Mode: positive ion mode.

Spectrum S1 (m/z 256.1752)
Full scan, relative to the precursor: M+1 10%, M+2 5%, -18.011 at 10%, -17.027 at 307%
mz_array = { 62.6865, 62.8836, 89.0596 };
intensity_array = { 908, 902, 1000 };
Composition C10H26NO6+; not identified further. This ion alone may not settle the call. Some main peaks are unassigned, so the spectrum may be mixed. Observed at 12.7 min. CE 50.

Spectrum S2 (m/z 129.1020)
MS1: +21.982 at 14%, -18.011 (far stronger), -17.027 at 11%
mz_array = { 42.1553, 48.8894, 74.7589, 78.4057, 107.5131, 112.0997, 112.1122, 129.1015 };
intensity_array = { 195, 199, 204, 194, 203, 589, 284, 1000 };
Ion C6H13N2O+, likely [M+H]+ of C6H12N2O; structure open. Observed at 12.8 min. CE 50.

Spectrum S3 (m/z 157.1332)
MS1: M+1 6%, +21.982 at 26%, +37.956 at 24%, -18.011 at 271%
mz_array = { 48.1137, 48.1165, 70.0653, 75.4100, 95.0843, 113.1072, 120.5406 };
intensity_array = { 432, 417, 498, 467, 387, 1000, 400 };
Composition C8H17N2O+; not identified further. Observed at 12.8 min. CE 50.

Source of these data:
Sample origin: Homo sapiens (uninfected)
MS platform: Thermo Orbitrap Exploris 240
Health: uninfected
Material: red blood cells
Time: 8 h
Treatment: vehicle (DMSO)
Sample: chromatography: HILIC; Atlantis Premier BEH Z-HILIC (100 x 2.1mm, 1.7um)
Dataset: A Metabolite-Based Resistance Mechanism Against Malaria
